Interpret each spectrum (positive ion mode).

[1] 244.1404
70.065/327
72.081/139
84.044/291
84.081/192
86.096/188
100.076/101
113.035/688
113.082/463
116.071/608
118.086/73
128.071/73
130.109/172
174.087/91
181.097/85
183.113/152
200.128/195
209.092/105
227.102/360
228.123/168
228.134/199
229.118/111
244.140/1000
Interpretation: Small ions: 174.087 C6H12N3O3+, 113.082 C4H9N4+, 113.035 C4H5N2O2+, 100.076 C5H10NO+, 86.096 C5H12N+, 84.081 C5H10N+, 84.044 C4H6NO+, 72.081 C4H10N+, 70.065 C4H8N+. Possible markers: 86.096 (leucine or isoleucine immonium), 84.081 (lysine or pipecolate immonium), 84.044 (glutamate or glutamine fragment). Candidate ion formulas, none certain: C9H18N5O3+ (72% of fragment height). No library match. RT = 20 s

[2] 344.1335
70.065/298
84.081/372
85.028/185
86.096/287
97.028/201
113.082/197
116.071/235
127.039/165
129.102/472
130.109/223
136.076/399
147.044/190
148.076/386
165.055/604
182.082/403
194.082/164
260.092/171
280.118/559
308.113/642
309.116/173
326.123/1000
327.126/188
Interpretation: Likely N-Fructosyl tyrosine, O=C(O)C(Cc1ccc(O)cc1)NCC1(O)OC(CO)C(O)C1O or a close isomer (C15H21NO8, [M+H]+). Class: Carboxylic acids and derivatives. Confidence 0.83. RT = 22 s.
Fragment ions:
  70.065 C4H8N+
  84.081 C5H10N+
  85.028 C4H5O2+
  86.096 C5H12N+
  97.028 C5H5O2+
  116.071 C5H10NO2+
  127.039 C6H7O3+
  136.076 C8H10NO+
  147.044 C9H7O2+ (C6H15NO6 lost)
  148.076 C9H10NO+ (C6H12O7 lost)
  165.055 C9H9O3+ (C6H13NO5 lost)
  182.082 C9H12NO3+ (C6H10O5 lost)
  194.082 C10H12NO3+ (C5H10O5 lost)
  260.092 C14H14NO4+ (CH8O4 lost)
  280.118 C14H18NO5+ (CH2O2 + H2O lost)
  308.113 C15H18NO6+ (2 H2O lost)
  326.123 C15H20NO7+ (H2O lost)
Structure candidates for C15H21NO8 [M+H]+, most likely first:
  32% N-Fructosyl tyrosine, O=C(O)C(Cc1ccc(O)cc1)NCC1(O)OC(CO)C(O)C1O
  21% N-(1-deoxy-fructopyranos-1-yl)-tyrosine betaine, O=C(O)C(Cc1ccc(O)cc1)NCC1(O)OCC(O)C(O)C1O
  6% O=C(O)C(Cc1ccc(O)cc1)NCC(=O)C(O)C(O)C(O)CO
  41% other

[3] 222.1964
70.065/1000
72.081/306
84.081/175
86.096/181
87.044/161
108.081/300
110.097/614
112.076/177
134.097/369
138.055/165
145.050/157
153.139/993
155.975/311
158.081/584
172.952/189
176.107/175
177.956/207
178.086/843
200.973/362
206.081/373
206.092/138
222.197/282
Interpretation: Best ion formula, uncertain: C13H24N3+. The call may need more than this one scan. RT = 24 s

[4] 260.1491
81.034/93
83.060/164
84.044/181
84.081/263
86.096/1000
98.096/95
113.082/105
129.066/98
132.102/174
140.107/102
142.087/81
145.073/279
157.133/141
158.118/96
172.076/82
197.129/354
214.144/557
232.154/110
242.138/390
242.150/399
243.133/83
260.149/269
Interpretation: Best ion formula, uncertain: C12H22NO5+. Confidence 0.74. RT = 30 s.
Fragment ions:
  81.034 C5H5O+ (C7H17NO4 lost)
  84.044 C4H6NO+ (C8H16O4 lost)
  84.081 C5H10N+ (C7H12O5 lost)
  86.096 C5H12N+ (C7H10O5 lost)
  98.096 C6H12N+ (C6H10O5 lost)
  132.102 C6H14NO2+ (C6H8O3 lost)
  140.107 C8H14NO+ (C4H8O4 lost)
  142.087 C7H12NO2+ (C5H10O3 lost)
  158.118 C8H16NO2+ (C4H6O3 lost)
  172.076 C11H10NO+ (CH12O4 lost)
  214.144 C11H20NO3+ (CH2O2 lost)
  232.154 C11H22NO4+ (CO lost)
  242.138 C12H20NO4+ (H2O lost)
  260.149 C12H22NO5+ (precursor)

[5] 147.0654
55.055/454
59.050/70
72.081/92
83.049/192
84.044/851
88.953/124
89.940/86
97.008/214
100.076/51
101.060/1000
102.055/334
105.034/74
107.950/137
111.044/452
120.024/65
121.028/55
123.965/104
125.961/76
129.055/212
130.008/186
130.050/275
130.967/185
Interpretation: Best ion formula, uncertain: C6H11O4+. This ion alone may not settle the call. Some main peaks are unassigned, so the spectrum may be mixed. RT = 51 s

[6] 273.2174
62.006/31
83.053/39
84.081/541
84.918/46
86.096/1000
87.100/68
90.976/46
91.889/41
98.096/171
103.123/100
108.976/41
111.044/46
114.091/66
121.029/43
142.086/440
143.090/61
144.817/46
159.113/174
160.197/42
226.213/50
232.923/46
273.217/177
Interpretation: Ion C14H29N2O3+, likely [M+H]+ of C14H28N2O3; structure open. Confidence 0.87. RT = 68 s.
Fragment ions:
  84.081 C5H10N+ (C9H19NO3 lost)
  86.096 C5H12N+ (C9H17NO3 lost)
  98.096 C6H12N+ (C8H17NO3 lost)
  103.123 C5H15N2+ (C9H14O3 lost)
  111.044 C6H7O2+ (C8H22N2O lost)
  114.091 C6H12NO+ (C8H17NO2 lost)
  121.029 C7H5O2+ (C7H24N2O lost)
  142.086 C7H12NO2+ (C7H17NO lost)
  159.113 C7H15N2O2+ (C7H14O lost)
  273.217 C14H29N2O3+ (precursor)

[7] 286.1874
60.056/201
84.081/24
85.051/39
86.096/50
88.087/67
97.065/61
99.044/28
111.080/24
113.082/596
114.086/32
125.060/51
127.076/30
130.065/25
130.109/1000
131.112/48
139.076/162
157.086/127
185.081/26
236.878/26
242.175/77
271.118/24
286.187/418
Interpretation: Candidate ion formulas, none certain: C12H24N5O3+ (81% of fragment height). The first would be C12H23N5O3 as [M+H]+. Under C12H24N5O3+: main product ions: 157.086 C8H13O3+, 139.076 C8H11O2+, 125.060 C7H9O2+, 113.082 C4H9N4+, 97.065 C6H9O+, 88.087 C3H10N3+, 86.096 C5H12N+. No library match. RT = 134 s

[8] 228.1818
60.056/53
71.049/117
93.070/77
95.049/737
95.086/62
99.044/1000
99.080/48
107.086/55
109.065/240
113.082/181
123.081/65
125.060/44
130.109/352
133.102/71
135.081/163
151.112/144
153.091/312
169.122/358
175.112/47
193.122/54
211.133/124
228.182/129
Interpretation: Small ions: 169.122 C10H17O2+, 113.082 C4H9N4+. Formula: undetermined. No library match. RT = 138 s

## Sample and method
Organism: Homo sapiens
Acquired on: Q Exactive
Study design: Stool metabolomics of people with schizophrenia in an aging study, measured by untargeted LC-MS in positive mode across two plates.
Material: stool
Method: positive mode, Q Exactive
Clinical group: schizophrenia
Title: Schizophrenia and aging study
Keywords: Metabolomics, Stool, LC/MS
Repository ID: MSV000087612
